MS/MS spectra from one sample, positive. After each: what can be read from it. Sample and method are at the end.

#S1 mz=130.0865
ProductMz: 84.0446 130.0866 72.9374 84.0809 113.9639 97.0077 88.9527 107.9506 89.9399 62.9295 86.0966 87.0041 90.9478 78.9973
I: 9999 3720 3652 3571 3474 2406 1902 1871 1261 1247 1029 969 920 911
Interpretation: C6H12NO2+; most likely C6H11NO2 as [M+H]+. No structure assigned. RT = 101 s

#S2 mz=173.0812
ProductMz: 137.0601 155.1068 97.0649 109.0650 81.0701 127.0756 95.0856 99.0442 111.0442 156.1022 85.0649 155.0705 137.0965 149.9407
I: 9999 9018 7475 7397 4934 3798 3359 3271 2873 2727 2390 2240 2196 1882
assignment: [C8H9O2+ (loss of 2 H2O)] - [C6H9O+ (loss of C2H4O3)] [C7H9O+ (loss of CH2O2 + H2O)] [C6H9+ (loss of C2H4O4)] [C7H11O2+ (loss of CH2O2)] [C7H11+ (loss of CH2O4)] [C5H7O2+ (loss of C3H6O2)] [C6H7O2+ (loss of C2H6O2)] - [C5H9O+ (loss of C3H4O3)] [C8H11O3+ (loss of H2O)] - -
Interpretation: C8H13O4+; most likely C8H12O4 as [M+H]+. No structure assigned. Confidence 0.74. RT = 97 s

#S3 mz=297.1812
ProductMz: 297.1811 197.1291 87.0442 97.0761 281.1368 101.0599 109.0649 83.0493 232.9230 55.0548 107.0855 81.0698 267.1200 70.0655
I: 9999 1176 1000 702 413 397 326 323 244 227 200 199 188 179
assignment: [precursor] [C10H17N2O2+] [C4H7O2+] [C5H9N2+] - [C5H9O2+] [C7H9O+] [C5H7O+] - [C4H7+] [C8H11+] [C6H9+] - [C4H8N+]
Interpretation: C15H25N2O4+; most likely C15H24N2O4 as [M+H]+. No structure assigned. Confidence 0.78. RT = 109 s

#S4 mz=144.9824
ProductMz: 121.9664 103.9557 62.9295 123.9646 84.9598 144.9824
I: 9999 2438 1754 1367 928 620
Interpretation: Reads as inorganic or metal-containing ion. Confidence 0.80. RT = 97 s

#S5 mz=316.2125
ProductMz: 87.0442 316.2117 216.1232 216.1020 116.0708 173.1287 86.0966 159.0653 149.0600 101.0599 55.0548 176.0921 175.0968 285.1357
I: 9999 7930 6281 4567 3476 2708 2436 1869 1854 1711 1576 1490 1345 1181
assignment: [C4H7O2+] [precursor] [C10H18NO4+] - [C5H10NO2+] - [C5H12N+] [C7H11O4+] [C9H9O2+] [C5H9O2+] [C4H7+] [C7H14NO4+] [C8H15O4+] -
Interpretation: Best ion formula, uncertain: C16H30NO5+. Confidence 0.58. RT = 107 s.
Ranked candidates for C16H29NO5 [M+H]+: COC(=O)CCC(=O)OCCN1C(C)(C)CC(O)CC1(C)C, p=0.38; COC(=O)CCC(=O)OCCN1C(C)(C)CCC(O)C1(C)C, p=0.05; C=C(CC(=O)OC)OOCCN1C(C)(C)CC(O)CC1(C)C, p=0.05; not listed, p=0.52

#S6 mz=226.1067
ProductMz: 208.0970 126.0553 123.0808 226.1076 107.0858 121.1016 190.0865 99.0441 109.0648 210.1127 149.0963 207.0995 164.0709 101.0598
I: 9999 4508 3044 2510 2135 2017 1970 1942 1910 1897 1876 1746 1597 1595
assignment: [C11H14NO3+ (loss of H2O)] [C6H8NO2+] [C8H11O+] [precursor] [C8H11+] [C9H13+] [C11H12NO2+ (loss of 2 H2O)] [C5H7O2+] [C7H9O+] - [C10H13O+ (loss of CH3NO3)] - [C9H10NO2+ (loss of C2H6O2)] [C5H9O2+]
Interpretation: Best ion formula, uncertain: C11H16NO4+. This scan alone may not settle the call. Confidence 0.79. RT = 103 s

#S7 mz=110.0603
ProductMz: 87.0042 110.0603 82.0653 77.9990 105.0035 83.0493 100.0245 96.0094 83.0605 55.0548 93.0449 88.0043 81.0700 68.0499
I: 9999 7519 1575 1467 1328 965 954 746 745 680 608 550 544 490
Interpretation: Ion formula C6H8NO+; adduct and structure open. This scan alone may not settle the call. Some main peaks are unassigned, so the spectrum may be mixed. RT = 106 s

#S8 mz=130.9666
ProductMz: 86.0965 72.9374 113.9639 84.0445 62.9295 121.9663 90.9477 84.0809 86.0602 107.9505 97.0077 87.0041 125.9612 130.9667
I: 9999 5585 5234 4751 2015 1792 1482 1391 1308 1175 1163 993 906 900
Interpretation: Likely iron adduct ion: FeC2H5NO2+. Confidence 0.97. RT = 104 s

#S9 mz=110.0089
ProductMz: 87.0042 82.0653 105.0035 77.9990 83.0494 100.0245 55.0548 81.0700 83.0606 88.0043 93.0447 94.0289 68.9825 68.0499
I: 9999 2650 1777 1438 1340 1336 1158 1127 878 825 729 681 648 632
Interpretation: Likely magnesium adduct ion: MgC3H4NO2+. Confidence 0.79. RT = 96 s

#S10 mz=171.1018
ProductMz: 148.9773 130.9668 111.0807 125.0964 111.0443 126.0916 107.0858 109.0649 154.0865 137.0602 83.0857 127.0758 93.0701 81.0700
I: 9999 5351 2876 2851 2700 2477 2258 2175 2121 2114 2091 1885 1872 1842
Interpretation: Mass differences fit CH2O2 to 125.0964, C2H4O2 to 111.0807, CH2O2 + H2O to 107.0858. Small ions: 127.0758 C7H11O2+, 126.0916 C7H12NO+, 125.0964 C8H13O+, 111.0807 C7H11O+, 111.0443 C6H7O2+, 109.0649 C7H9O+, 107.0858 C8H11+, 93.0701 C7H9+, 83.0857 C6H11+, 81.0700 C6H9+. RT = 99 s

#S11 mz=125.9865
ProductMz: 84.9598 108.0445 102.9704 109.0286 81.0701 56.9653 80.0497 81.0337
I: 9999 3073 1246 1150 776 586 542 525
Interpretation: Likely calcium adduct ion: CaC3H4NO2+. Confidence 0.65. RT = 109 s

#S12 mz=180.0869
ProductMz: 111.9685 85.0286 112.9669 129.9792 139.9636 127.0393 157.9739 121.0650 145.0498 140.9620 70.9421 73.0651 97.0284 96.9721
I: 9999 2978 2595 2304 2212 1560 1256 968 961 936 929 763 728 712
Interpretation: C6H14NO5+; most likely C6H10O5 as [M+NH4]+. No structure assigned. Some main peaks are unassigned, so the spectrum may be mixed. RT = 104 s

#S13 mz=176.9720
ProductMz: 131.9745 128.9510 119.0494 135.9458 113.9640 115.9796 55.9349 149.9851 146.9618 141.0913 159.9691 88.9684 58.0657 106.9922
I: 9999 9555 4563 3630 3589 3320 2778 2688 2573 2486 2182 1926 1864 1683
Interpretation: Reads as inorganic or metal-containing ion. Confidence 0.80. RT = 109 s

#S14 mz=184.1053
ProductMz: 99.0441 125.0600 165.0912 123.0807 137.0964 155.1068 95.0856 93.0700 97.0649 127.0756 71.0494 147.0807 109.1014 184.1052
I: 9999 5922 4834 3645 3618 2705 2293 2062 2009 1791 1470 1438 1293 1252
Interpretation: C10H15O3+; most likely C10H14O3 as [M+H]+. No structure assigned. What was isolated is the M+1 isotope of that ion. Confidence 0.79. RT = 105 s

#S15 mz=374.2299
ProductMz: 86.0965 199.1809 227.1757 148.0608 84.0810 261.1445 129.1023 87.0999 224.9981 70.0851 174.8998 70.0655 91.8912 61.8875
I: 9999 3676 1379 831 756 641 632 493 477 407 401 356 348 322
assignment: [C5H12N+] [C11H23N2O+] [C12H23N2O2+] [C5H10NO4+] [C5H10N+] [C11H21N2O5+] [C6H13N2O+] - - - - - - -
Interpretation: [M+H]+ of C17H31N3O6; a weak lead is Ile-Ile-Glu, CCC(C)C(N)C(=O)NC(C(=O)NC(CCC(=O)O)C(=O)O)C(C)CC or something close to it. Confidence 0.51. RT = 102 s.
Ranked candidates for C17H31N3O6 [M+H]+: Ile-Ile-Glu, CCC(C)C(N)C(=O)NC(C(=O)NC(CCC(=O)O)C(=O)O)C(C)CC, p=0.16; Leu-Leu-Glu, CC(C)CC(N)C(=O)NC(CC(C)C)C(=O)NC(CCC(=O)O)C(=O)O, p=0.10; Ile-Leu-Glu, CCC(C)C(N)C(=O)NC(CC(C)C)C(=O)NC(CCC(=O)O)C(=O)O, p=0.07; Leu-Ile-Glu, CCC(C)C(NC(=O)C(N)CC(C)C)C(=O)NC(CCC(=O)O)C(=O)O, p=0.05; not listed, p=0.62

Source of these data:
Species: Homo sapiens
Acquired on: Q Exactive
Study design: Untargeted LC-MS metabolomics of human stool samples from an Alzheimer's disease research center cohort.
Material: stool
Dataset: U19 Stanford ADRC Samples
Tags: metabolomics, stool samples
